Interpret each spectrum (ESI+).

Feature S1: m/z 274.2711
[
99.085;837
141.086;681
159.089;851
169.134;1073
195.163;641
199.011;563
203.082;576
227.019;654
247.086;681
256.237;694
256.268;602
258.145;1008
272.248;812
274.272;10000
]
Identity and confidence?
Ion formula probably C16H36NO2+. A better scan would help confirm this. RT = 4.7 min

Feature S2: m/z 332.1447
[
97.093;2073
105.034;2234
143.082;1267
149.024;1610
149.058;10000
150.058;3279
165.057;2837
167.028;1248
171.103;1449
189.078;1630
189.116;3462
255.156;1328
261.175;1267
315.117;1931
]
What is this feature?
Ion formula probably C18H22NO5+. A better scan would help confirm this. Some main peaks are unassigned, so the spectrum may be mixed. RT = 4.7 min

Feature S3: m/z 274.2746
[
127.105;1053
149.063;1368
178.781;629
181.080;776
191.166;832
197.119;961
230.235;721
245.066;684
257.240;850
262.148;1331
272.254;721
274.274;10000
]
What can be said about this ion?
Ion formula probably C16H36NO2+. A better scan would help confirm this. RT = 4.7 min

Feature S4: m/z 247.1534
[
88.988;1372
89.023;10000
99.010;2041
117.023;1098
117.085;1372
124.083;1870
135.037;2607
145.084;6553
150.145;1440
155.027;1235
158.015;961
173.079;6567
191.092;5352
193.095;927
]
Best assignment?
Ion formula probably C12H23O5+. RT = 4.8 min.
Peaks: 88.988 C2HO4+; 89.023 C3H5O3+; 173.079 C8H13O4+ loss of C4H10O; 191.092 C8H15O5+ loss of C4H8
Candidates for C12H22O5 [M+H]+, with the chance of each: butyl 2-(2-butoxy-2-oxoethoxy)acetate, CCCCOC(=O)COCC(=O)OCCCC (0.37); dibutyl (s)-malate, CCCCOC(=O)CC(O)C(=O)OCCCC (0.07); something else (0.56)

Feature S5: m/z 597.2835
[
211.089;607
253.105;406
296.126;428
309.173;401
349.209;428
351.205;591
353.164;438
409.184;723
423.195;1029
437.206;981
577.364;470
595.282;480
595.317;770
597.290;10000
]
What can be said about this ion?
Ion formula probably C28H46NaO12+. RT = 4.9 min.
Peaks: 309.173 C17H25O5+; 351.205 C16H31O8+; 353.164 C18H25O7+; 423.195 C20H32NaO8+; 437.206 C19H33O11+; 597.290 C28H46NaO12+ precursor

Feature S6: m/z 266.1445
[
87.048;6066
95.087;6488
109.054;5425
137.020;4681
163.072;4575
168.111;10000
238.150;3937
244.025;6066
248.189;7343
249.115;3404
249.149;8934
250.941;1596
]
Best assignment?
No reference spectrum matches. No formula scored well. Precursor loses CO to 238.150. Fragments with one fitting formula: 95.087 C7H11+. RT = 4.9 min

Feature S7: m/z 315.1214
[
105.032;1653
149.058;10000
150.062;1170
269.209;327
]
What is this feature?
Likely Diethylene glycol dibenzoate, O=C(OCCOCCOC(=O)c1ccccc1)c1ccccc1 (C18H18O5, [M+H]+). A better scan would help confirm this. RT = 4.9 min.
Peaks: 105.032 C7H5O+ benzoyl; 149.058 C9H9O2+ (piece *CCOC(=O)c1ccccc1)
Candidates for C18H18O5 [M+H]+, with the chance of each: Diethylene glycol dibenzoate, O=C(OCCOCCOC(=O)c1ccccc1)c1ccccc1 (0.84); something else (0.16)

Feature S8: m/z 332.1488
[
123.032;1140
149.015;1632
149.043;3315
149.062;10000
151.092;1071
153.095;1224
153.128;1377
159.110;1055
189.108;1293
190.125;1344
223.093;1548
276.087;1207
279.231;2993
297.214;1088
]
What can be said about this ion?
Ion formula probably C18H22NO5+. Some main peaks are unassigned, so the spectrum may be mixed. RT = 4.9 min

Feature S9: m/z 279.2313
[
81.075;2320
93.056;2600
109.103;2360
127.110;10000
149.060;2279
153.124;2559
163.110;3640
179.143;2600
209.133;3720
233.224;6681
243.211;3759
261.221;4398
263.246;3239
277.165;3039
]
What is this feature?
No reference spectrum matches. No formula scored well. Precursor loses H2O to 261.221, 2 H2O to 243.211. RT = 4.9 min

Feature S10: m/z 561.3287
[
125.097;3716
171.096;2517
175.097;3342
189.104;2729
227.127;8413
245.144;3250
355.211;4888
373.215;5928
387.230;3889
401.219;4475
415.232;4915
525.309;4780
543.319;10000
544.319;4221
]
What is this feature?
Ion formula probably C28H49O11+. RT = 4.9 min.
Peaks: 125.097 C8H13O+; 175.097 C8H15O4+; 227.127 C12H19O4+; 355.211 C19H31O6+; 401.219 C20H33O8+; 415.232 C21H35O8+; 525.309 C28H45O9+ loss of 2 H2O; 543.319 C28H47O10+ loss of H2O

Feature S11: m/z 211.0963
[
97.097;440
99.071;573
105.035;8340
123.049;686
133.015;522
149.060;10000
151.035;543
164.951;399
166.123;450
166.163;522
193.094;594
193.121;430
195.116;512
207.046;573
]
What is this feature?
Likely 2-(2-Hydroxyethoxy)ethyl benzoate, O=C(OCCOCCO)c1ccccc1 (C11H14O4, [M+H]+). Likely class: Benzene and substituted derivatives. A better scan would help confirm this. RT = 5.0 min.
Peaks: 105.035 C7H5O+ benzoyl; 149.060 C9H9O2+ (piece *CCOC(=O)c1ccccc1)
Candidates for C11H14O4 [M+H]+, with the chance of each: 2-(2-Hydroxyethoxy)ethyl benzoate, O=C(OCCOCCO)c1ccccc1 (0.77); something else (0.23)

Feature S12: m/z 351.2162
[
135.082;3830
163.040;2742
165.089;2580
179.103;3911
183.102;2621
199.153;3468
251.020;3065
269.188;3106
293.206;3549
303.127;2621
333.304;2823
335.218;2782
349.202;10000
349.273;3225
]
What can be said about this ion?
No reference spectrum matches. No formula scored well. RT = 5.0 min

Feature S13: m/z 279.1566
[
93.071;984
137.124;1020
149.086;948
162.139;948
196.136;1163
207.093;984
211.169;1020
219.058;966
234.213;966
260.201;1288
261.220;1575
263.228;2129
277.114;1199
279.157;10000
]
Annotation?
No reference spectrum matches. No formula scored well. Fragments with one fitting formula: 93.071 C7H9+. RT = 5.0 min

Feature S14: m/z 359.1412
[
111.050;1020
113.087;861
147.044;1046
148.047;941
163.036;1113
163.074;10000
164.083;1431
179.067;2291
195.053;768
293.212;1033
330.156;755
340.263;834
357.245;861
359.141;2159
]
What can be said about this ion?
Ion formula probably C19H23N2O3S+. RT = 5.0 min.
Peaks: 147.044 C9H7O2+; 163.074 C10H11O2+; 195.053 C12H7N2O+; 359.141 C19H23N2O3S+ precursor

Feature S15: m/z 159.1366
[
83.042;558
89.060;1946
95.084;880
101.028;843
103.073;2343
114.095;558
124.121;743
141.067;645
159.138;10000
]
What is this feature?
Ion formula probably C9H19O2+. RT = 5.0 min

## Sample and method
Species: Homo sapiens
Instrument: maXis
Extract: 80% methanol
Material: skin swab
Clinical group: deceased
Method: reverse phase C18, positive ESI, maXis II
Treatment: decomposition of donor body outdoors
Title: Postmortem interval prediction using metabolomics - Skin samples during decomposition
